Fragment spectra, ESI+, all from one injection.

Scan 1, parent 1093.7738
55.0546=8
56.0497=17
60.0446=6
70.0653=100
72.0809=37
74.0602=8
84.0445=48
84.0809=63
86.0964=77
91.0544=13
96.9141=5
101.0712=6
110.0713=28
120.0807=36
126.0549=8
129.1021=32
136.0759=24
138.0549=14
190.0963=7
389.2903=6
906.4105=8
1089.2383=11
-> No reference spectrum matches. No confident formula. By mass alone: 136.0759 C8H10NO+, 120.0807 C8H10N+, 101.0712 C4H9N2O+, 91.0544 C7H7+, 86.0964 C5H12N+, 84.0809 C5H10N+, 84.0445 C4H6NO+, 74.0602 C3H8NO+, 72.0809 C4H10N+, 70.0653 C4H8N+, 60.0446 C2H6NO+, 56.0497 C3H6N+, 55.0546 C4H7+. Often a marker: 136.0759 (tyrosine immonium), 120.0807 (phenylalanine immonium), 86.0964 (leucine or isoleucine immonium); isomers are possible. Elutes at 5.3 min.

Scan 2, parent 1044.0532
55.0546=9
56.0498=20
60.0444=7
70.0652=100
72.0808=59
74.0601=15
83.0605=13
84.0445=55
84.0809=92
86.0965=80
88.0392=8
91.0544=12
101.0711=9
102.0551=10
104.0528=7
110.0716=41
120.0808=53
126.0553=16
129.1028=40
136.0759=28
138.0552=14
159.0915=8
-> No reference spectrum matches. No confident formula. By mass alone: 159.0915 C10H11N2+, 138.0552 C7H8NO2+, 136.0759 C8H10NO+, 129.1028 C6H13N2O+, 126.0553 C6H8NO2+, 120.0808 C8H10N+, 102.0551 C4H8NO2+, 101.0711 C4H9N2O+, 91.0544 C7H7+, 88.0392 C3H6NO2+, 86.0965 C5H12N+, 84.0809 C5H10N+, 84.0445 C4H6NO+, 83.0605 C4H7N2+, 74.0601 C3H8NO+, 72.0808 C4H10N+, 70.0652 C4H8N+, 60.0444 C2H6NO+, 56.0498 C3H6N+, 55.0546 C4H7+. Often a marker: 136.0759 (tyrosine immonium), 120.0808 (phenylalanine immonium), 86.0965 (leucine or isoleucine immonium); isomers are possible. Elutes at 5.3 min.

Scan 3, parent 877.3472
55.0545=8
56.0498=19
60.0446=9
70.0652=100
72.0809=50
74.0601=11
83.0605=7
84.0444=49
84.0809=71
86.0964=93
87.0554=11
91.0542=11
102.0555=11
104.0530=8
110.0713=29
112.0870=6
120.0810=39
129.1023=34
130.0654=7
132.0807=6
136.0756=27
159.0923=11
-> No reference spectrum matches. No confident formula. By mass alone: 132.0807 C9H10N+, 130.0654 C9H8N+, 120.0810 C8H10N+, 102.0555 C4H8NO2+, 91.0542 C7H7+, 87.0554 C3H7N2O+, 86.0964 C5H12N+, 84.0809 C5H10N+, 84.0444 C4H6NO+, 83.0605 C4H7N2+, 74.0601 C3H8NO+, 72.0809 C4H10N+, 70.0652 C4H8N+, 60.0446 C2H6NO+, 56.0498 C3H6N+, 55.0545 C4H7+. Often a marker: 120.0810 (phenylalanine immonium), 86.0964 (leucine or isoleucine immonium), 84.0809 (lysine or pipecolate immonium); isomers are possible. Elutes at 5.2 min.

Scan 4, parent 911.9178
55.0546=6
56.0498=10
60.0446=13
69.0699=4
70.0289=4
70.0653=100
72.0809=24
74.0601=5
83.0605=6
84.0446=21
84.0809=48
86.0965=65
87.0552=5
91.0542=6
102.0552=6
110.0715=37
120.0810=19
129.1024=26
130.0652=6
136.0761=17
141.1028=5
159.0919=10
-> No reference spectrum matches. No confident formula. By mass alone: 159.0919 C10H11N2+, 141.1028 C7H13N2O+, 136.0761 C8H10NO+, 130.0652 C9H8N+, 129.1024 C6H13N2O+, 120.0810 C8H10N+, 102.0552 C4H8NO2+, 91.0542 C7H7+, 87.0552 C3H7N2O+, 86.0965 C5H12N+, 84.0809 C5H10N+, 84.0446 C4H6NO+, 83.0605 C4H7N2+, 72.0809 C4H10N+, 70.0653 C4H8N+, 60.0446 C2H6NO+, 56.0498 C3H6N+, 55.0546 C4H7+. Often a marker: 136.0761 (tyrosine immonium), 120.0810 (phenylalanine immonium), 86.0965 (leucine or isoleucine immonium); isomers are possible. Elutes at 5.3 min.

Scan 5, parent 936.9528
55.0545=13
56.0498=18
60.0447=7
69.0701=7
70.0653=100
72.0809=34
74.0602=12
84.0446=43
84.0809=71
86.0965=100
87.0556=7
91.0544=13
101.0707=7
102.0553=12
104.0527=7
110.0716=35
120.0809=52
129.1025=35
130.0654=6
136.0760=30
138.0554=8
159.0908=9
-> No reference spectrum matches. No confident formula. By mass alone: 159.0908 C10H11N2+, 138.0554 C7H8NO2+, 136.0760 C8H10NO+, 130.0654 C9H8N+, 129.1025 C6H13N2O+, 120.0809 C8H10N+, 102.0553 C4H8NO2+, 101.0707 C4H9N2O+, 91.0544 C7H7+, 87.0556 C3H7N2O+, 86.0965 C5H12N+, 84.0809 C5H10N+, 84.0446 C4H6NO+, 74.0602 C3H8NO+, 72.0809 C4H10N+, 70.0653 C4H8N+, 69.0701 C5H9+, 60.0447 C2H6NO+, 56.0498 C3H6N+, 55.0545 C4H7+. Often a marker: 136.0760 (tyrosine immonium), 120.0809 (phenylalanine immonium), 86.0965 (leucine or isoleucine immonium); isomers are possible. Elutes at 5.3 min.

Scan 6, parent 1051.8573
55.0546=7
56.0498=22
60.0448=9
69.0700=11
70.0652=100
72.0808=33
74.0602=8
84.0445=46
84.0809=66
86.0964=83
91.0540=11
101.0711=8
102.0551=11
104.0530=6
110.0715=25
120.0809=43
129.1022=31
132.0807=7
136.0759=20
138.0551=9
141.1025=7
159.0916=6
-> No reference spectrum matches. No confident formula. By mass alone: 159.0916 C10H11N2+, 141.1025 C7H13N2O+, 136.0759 C8H10NO+, 132.0807 C9H10N+, 120.0809 C8H10N+, 102.0551 C4H8NO2+, 101.0711 C4H9N2O+, 91.0540 C7H7+, 86.0964 C5H12N+, 84.0809 C5H10N+, 84.0445 C4H6NO+, 74.0602 C3H8NO+, 72.0808 C4H10N+, 70.0652 C4H8N+, 69.0700 C5H9+, 60.0448 C2H6NO+, 56.0498 C3H6N+, 55.0546 C4H7+. Often a marker: 136.0759 (tyrosine immonium), 120.0809 (phenylalanine immonium), 86.0964 (leucine or isoleucine immonium); isomers are possible. Elutes at 5.2 min.

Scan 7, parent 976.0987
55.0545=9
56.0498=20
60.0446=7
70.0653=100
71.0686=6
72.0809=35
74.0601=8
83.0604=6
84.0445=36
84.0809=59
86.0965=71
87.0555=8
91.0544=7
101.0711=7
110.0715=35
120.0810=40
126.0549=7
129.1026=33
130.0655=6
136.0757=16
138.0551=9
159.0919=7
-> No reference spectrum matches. No confident formula. By mass alone: 159.0919 C10H11N2+, 130.0655 C9H8N+, 129.1026 C6H13N2O+, 120.0810 C8H10N+, 101.0711 C4H9N2O+, 91.0544 C7H7+, 87.0555 C3H7N2O+, 86.0965 C5H12N+, 84.0809 C5H10N+, 84.0445 C4H6NO+, 83.0604 C4H7N2+, 74.0601 C3H8NO+, 72.0809 C4H10N+, 70.0653 C4H8N+, 60.0446 C2H6NO+, 56.0498 C3H6N+, 55.0545 C4H7+. Often a marker: 120.0810 (phenylalanine immonium), 86.0965 (leucine or isoleucine immonium), 84.0809 (lysine or pipecolate immonium); isomers are possible. Elutes at 5.3 min.

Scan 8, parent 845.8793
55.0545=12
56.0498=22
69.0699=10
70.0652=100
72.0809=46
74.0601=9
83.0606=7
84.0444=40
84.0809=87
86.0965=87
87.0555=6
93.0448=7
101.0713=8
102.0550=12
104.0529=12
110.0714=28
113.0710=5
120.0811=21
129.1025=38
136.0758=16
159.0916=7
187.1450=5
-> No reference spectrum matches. No confident formula. By mass alone: 159.0916 C10H11N2+, 129.1025 C6H13N2O+, 120.0811 C8H10N+, 113.0710 C5H9N2O+, 102.0550 C4H8NO2+, 101.0713 C4H9N2O+, 93.0448 C5H5N2+, 87.0555 C3H7N2O+, 86.0965 C5H12N+, 84.0809 C5H10N+, 84.0444 C4H6NO+, 83.0606 C4H7N2+, 74.0601 C3H8NO+, 72.0809 C4H10N+, 70.0652 C4H8N+, 69.0699 C5H9+, 56.0498 C3H6N+, 55.0545 C4H7+. Often a marker: 120.0811 (phenylalanine immonium), 86.0965 (leucine or isoleucine immonium), 84.0809 (lysine or pipecolate immonium); isomers are possible. Elutes at 5.2 min.

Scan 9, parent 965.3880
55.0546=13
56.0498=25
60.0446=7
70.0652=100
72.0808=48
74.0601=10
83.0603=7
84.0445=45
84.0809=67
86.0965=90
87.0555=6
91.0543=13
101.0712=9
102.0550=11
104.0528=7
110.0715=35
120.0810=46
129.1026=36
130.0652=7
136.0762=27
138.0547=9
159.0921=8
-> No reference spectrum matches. No confident formula. By mass alone: 159.0921 C10H11N2+, 136.0762 C8H10NO+, 130.0652 C9H8N+, 129.1026 C6H13N2O+, 120.0810 C8H10N+, 102.0550 C4H8NO2+, 101.0712 C4H9N2O+, 91.0543 C7H7+, 87.0555 C3H7N2O+, 86.0965 C5H12N+, 84.0809 C5H10N+, 84.0445 C4H6NO+, 83.0603 C4H7N2+, 74.0601 C3H8NO+, 72.0808 C4H10N+, 70.0652 C4H8N+, 60.0446 C2H6NO+, 56.0498 C3H6N+, 55.0546 C4H7+. Often a marker: 136.0762 (tyrosine immonium), 120.0810 (phenylalanine immonium), 86.0965 (leucine or isoleucine immonium); isomers are possible. Elutes at 5.2 min.

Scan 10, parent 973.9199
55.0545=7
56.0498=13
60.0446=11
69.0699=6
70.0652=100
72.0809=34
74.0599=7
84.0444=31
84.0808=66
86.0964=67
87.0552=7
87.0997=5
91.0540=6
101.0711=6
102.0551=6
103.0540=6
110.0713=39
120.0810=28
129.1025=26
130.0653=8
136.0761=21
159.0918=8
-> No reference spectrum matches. No confident formula. By mass alone: 159.0918 C10H11N2+, 136.0761 C8H10NO+, 130.0653 C9H8N+, 129.1025 C6H13N2O+, 120.0810 C8H10N+, 103.0540 C8H7+, 102.0551 C4H8NO2+, 101.0711 C4H9N2O+, 91.0540 C7H7+, 87.0552 C3H7N2O+, 86.0964 C5H12N+, 84.0808 C5H10N+, 84.0444 C4H6NO+, 74.0599 C3H8NO+, 72.0809 C4H10N+, 70.0652 C4H8N+, 69.0699 C5H9+, 60.0446 C2H6NO+, 56.0498 C3H6N+, 55.0545 C4H7+. Often a marker: 136.0761 (tyrosine immonium), 120.0810 (phenylalanine immonium), 86.0964 (leucine or isoleucine immonium); isomers are possible. Elutes at 5.2 min.

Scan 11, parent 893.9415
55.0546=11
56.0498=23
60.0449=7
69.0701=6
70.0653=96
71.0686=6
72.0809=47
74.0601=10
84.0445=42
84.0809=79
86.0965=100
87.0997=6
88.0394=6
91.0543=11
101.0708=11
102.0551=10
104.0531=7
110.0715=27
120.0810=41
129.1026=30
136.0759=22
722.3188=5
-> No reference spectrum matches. No confident formula. By mass alone: 129.1026 C6H13N2O+, 120.0810 C8H10N+, 102.0551 C4H8NO2+, 101.0708 C4H9N2O+, 91.0543 C7H7+, 88.0394 C3H6NO2+, 86.0965 C5H12N+, 84.0809 C5H10N+, 84.0445 C4H6NO+, 74.0601 C3H8NO+, 72.0809 C4H10N+, 70.0653 C4H8N+, 69.0701 C5H9+, 60.0449 C2H6NO+, 56.0498 C3H6N+, 55.0546 C4H7+. Often a marker: 120.0810 (phenylalanine immonium), 86.0965 (leucine or isoleucine immonium), 84.0809 (lysine or pipecolate immonium); isomers are possible. Elutes at 5.3 min.

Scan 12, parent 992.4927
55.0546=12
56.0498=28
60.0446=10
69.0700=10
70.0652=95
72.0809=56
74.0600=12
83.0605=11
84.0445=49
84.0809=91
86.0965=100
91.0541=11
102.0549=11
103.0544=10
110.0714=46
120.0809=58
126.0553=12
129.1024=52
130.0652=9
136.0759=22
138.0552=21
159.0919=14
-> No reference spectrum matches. No confident formula. By mass alone: 159.0919 C10H11N2+, 138.0552 C7H8NO2+, 136.0759 C8H10NO+, 130.0652 C9H8N+, 129.1024 C6H13N2O+, 126.0553 C6H8NO2+, 120.0809 C8H10N+, 103.0544 C8H7+, 102.0549 C4H8NO2+, 91.0541 C7H7+, 86.0965 C5H12N+, 84.0809 C5H10N+, 84.0445 C4H6NO+, 83.0605 C4H7N2+, 74.0600 C3H8NO+, 72.0809 C4H10N+, 70.0652 C4H8N+, 69.0700 C5H9+, 60.0446 C2H6NO+, 56.0498 C3H6N+, 55.0546 C4H7+. Often a marker: 136.0759 (tyrosine immonium), 120.0809 (phenylalanine immonium), 86.0965 (leucine or isoleucine immonium); isomers are possible. Elutes at 5.3 min.

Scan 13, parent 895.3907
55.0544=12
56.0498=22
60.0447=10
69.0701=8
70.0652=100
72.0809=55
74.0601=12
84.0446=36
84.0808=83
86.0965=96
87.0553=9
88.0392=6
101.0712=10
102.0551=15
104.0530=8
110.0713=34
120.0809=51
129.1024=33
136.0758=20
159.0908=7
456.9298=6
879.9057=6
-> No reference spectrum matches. No confident formula. By mass alone: 159.0908 C10H11N2+, 129.1024 C6H13N2O+, 120.0809 C8H10N+, 102.0551 C4H8NO2+, 101.0712 C4H9N2O+, 88.0392 C3H6NO2+, 87.0553 C3H7N2O+, 86.0965 C5H12N+, 84.0808 C5H10N+, 84.0446 C4H6NO+, 74.0601 C3H8NO+, 72.0809 C4H10N+, 70.0652 C4H8N+, 69.0701 C5H9+, 60.0447 C2H6NO+, 56.0498 C3H6N+, 55.0544 C4H7+. Often a marker: 120.0809 (phenylalanine immonium), 86.0965 (leucine or isoleucine immonium), 84.0808 (lysine or pipecolate immonium); isomers are possible. Elutes at 5.3 min.

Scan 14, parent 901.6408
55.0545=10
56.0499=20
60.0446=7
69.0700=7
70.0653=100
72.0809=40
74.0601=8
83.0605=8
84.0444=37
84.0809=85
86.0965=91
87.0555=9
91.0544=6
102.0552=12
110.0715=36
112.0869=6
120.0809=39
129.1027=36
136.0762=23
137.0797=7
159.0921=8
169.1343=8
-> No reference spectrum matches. No confident formula. By mass alone: 169.1343 C9H17N2O+, 159.0921 C10H11N2+, 136.0762 C8H10NO+, 129.1027 C6H13N2O+, 120.0809 C8H10N+, 112.0869 C5H10N3+, 102.0552 C4H8NO2+, 91.0544 C7H7+, 87.0555 C3H7N2O+, 86.0965 C5H12N+, 84.0809 C5H10N+, 84.0444 C4H6NO+, 83.0605 C4H7N2+, 74.0601 C3H8NO+, 72.0809 C4H10N+, 70.0653 C4H8N+, 69.0700 C5H9+, 60.0446 C2H6NO+, 56.0499 C3H6N+, 55.0545 C4H7+. Often a marker: 136.0762 (tyrosine immonium), 120.0809 (phenylalanine immonium), 86.0965 (leucine or isoleucine immonium); isomers are possible. Elutes at 5.3 min.

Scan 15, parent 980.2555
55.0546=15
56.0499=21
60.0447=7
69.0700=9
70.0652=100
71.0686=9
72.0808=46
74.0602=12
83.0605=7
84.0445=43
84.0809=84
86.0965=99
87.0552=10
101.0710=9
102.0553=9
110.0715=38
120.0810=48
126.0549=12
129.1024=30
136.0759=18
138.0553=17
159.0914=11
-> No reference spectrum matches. No confident formula. By mass alone: 159.0914 C10H11N2+, 138.0553 C7H8NO2+, 136.0759 C8H10NO+, 129.1024 C6H13N2O+, 120.0810 C8H10N+, 102.0553 C4H8NO2+, 101.0710 C4H9N2O+, 87.0552 C3H7N2O+, 86.0965 C5H12N+, 84.0809 C5H10N+, 84.0445 C4H6NO+, 83.0605 C4H7N2+, 74.0602 C3H8NO+, 72.0808 C4H10N+, 70.0652 C4H8N+, 69.0700 C5H9+, 60.0447 C2H6NO+, 56.0499 C3H6N+, 55.0546 C4H7+. Often a marker: 136.0759 (tyrosine immonium), 120.0810 (phenylalanine immonium), 86.0965 (leucine or isoleucine immonium); isomers are possible. Elutes at 5.3 min.

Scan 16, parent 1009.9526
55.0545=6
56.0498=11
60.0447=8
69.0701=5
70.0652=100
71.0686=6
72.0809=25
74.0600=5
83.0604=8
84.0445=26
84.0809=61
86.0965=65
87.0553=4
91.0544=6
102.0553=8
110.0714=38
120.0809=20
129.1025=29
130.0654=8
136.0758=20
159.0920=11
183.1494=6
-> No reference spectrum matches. No confident formula. By mass alone: 159.0920 C10H11N2+, 130.0654 C9H8N+, 129.1025 C6H13N2O+, 120.0809 C8H10N+, 102.0553 C4H8NO2+, 91.0544 C7H7+, 86.0965 C5H12N+, 84.0809 C5H10N+, 84.0445 C4H6NO+, 83.0604 C4H7N2+, 74.0600 C3H8NO+, 72.0809 C4H10N+, 70.0652 C4H8N+, 69.0701 C5H9+, 60.0447 C2H6NO+, 56.0498 C3H6N+, 55.0545 C4H7+. Often a marker: 120.0809 (phenylalanine immonium), 86.0965 (leucine or isoleucine immonium), 84.0809 (lysine or pipecolate immonium); isomers are possible. Elutes at 5.3 min.

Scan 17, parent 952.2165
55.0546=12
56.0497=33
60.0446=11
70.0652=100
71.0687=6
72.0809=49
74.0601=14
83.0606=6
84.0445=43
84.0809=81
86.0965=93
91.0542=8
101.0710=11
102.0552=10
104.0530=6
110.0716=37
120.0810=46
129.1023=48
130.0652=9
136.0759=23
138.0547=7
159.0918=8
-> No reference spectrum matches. No confident formula. By mass alone: 159.0918 C10H11N2+, 136.0759 C8H10NO+, 130.0652 C9H8N+, 120.0810 C8H10N+, 102.0552 C4H8NO2+, 101.0710 C4H9N2O+, 91.0542 C7H7+, 86.0965 C5H12N+, 84.0809 C5H10N+, 84.0445 C4H6NO+, 83.0606 C4H7N2+, 74.0601 C3H8NO+, 72.0809 C4H10N+, 70.0652 C4H8N+, 60.0446 C2H6NO+, 56.0497 C3H6N+, 55.0546 C4H7+. Often a marker: 136.0759 (tyrosine immonium), 120.0810 (phenylalanine immonium), 86.0965 (leucine or isoleucine immonium); isomers are possible. Elutes at 5.3 min.

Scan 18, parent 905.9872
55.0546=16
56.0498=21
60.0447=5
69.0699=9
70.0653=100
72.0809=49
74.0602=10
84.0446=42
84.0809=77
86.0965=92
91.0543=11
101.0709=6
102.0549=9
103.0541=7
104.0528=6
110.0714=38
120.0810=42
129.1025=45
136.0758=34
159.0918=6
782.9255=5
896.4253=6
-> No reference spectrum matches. No confident formula. By mass alone: 159.0918 C10H11N2+, 129.1025 C6H13N2O+, 120.0810 C8H10N+, 103.0541 C8H7+, 102.0549 C4H8NO2+, 101.0709 C4H9N2O+, 91.0543 C7H7+, 86.0965 C5H12N+, 84.0809 C5H10N+, 84.0446 C4H6NO+, 74.0602 C3H8NO+, 72.0809 C4H10N+, 70.0653 C4H8N+, 69.0699 C5H9+, 60.0447 C2H6NO+, 56.0498 C3H6N+, 55.0546 C4H7+. Often a marker: 120.0810 (phenylalanine immonium), 86.0965 (leucine or isoleucine immonium), 84.0809 (lysine or pipecolate immonium); isomers are possible. Elutes at 5.3 min.

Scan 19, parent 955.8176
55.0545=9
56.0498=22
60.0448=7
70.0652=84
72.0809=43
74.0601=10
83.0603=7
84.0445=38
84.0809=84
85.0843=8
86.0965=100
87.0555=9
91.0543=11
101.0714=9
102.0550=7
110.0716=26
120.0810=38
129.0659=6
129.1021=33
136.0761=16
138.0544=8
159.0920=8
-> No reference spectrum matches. No confident formula. By mass alone: 159.0920 C10H11N2+, 136.0761 C8H10NO+, 129.0659 C5H9N2O2+, 120.0810 C8H10N+, 102.0550 C4H8NO2+, 101.0714 C4H9N2O+, 91.0543 C7H7+, 87.0555 C3H7N2O+, 86.0965 C5H12N+, 84.0809 C5H10N+, 84.0445 C4H6NO+, 83.0603 C4H7N2+, 74.0601 C3H8NO+, 72.0809 C4H10N+, 70.0652 C4H8N+, 60.0448 C2H6NO+, 56.0498 C3H6N+, 55.0545 C4H7+. Often a marker: 136.0761 (tyrosine immonium), 120.0810 (phenylalanine immonium), 86.0965 (leucine or isoleucine immonium); isomers are possible. Elutes at 5.3 min.

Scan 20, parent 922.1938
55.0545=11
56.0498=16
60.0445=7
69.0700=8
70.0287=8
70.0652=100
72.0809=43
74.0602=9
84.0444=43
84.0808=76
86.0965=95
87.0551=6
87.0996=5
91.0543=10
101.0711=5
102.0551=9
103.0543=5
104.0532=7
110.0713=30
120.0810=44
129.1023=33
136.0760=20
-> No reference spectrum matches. No confident formula. By mass alone: 136.0760 C8H10NO+, 120.0810 C8H10N+, 103.0543 C8H7+, 102.0551 C4H8NO2+, 101.0711 C4H9N2O+, 91.0543 C7H7+, 87.0551 C3H7N2O+, 86.0965 C5H12N+, 84.0808 C5H10N+, 84.0444 C4H6NO+, 74.0602 C3H8NO+, 72.0809 C4H10N+, 70.0652 C4H8N+, 70.0287 C3H4NO+, 69.0700 C5H9+, 60.0445 C2H6NO+, 56.0498 C3H6N+, 55.0545 C4H7+. Often a marker: 136.0760 (tyrosine immonium), 120.0810 (phenylalanine immonium), 86.0965 (leucine or isoleucine immonium); isomers are possible. Elutes at 5.2 min.

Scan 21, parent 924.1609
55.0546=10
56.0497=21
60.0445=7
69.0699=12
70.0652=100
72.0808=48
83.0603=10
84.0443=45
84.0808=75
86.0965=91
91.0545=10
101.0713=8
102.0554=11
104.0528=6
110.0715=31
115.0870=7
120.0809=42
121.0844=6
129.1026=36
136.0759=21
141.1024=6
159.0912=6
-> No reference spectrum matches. No confident formula. By mass alone: 159.0912 C10H11N2+, 136.0759 C8H10NO+, 129.1026 C6H13N2O+, 120.0809 C8H10N+, 115.0870 C5H11N2O+, 102.0554 C4H8NO2+, 101.0713 C4H9N2O+, 91.0545 C7H7+, 86.0965 C5H12N+, 84.0808 C5H10N+, 84.0443 C4H6NO+, 83.0603 C4H7N2+, 72.0808 C4H10N+, 70.0652 C4H8N+, 69.0699 C5H9+, 60.0445 C2H6NO+, 56.0497 C3H6N+, 55.0546 C4H7+. Often a marker: 136.0759 (tyrosine immonium), 120.0809 (phenylalanine immonium), 86.0965 (leucine or isoleucine immonium); isomers are possible. Elutes at 5.2 min.

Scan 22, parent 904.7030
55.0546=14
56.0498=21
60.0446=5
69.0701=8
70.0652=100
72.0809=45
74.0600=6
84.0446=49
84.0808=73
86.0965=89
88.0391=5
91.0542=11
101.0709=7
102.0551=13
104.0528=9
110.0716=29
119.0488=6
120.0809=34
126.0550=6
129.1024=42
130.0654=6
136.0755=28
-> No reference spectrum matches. No confident formula. By mass alone: 130.0654 C9H8N+, 120.0809 C8H10N+, 102.0551 C4H8NO2+, 101.0709 C4H9N2O+, 91.0542 C7H7+, 88.0391 C3H6NO2+, 86.0965 C5H12N+, 84.0808 C5H10N+, 84.0446 C4H6NO+, 74.0600 C3H8NO+, 72.0809 C4H10N+, 70.0652 C4H8N+, 69.0701 C5H9+, 60.0446 C2H6NO+, 56.0498 C3H6N+, 55.0546 C4H7+. Often a marker: 120.0809 (phenylalanine immonium), 86.0965 (leucine or isoleucine immonium), 84.0808 (lysine or pipecolate immonium); isomers are possible. Elutes at 5.2 min.

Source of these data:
Acquired on: Q Exactive
Run type: blank
Dataset: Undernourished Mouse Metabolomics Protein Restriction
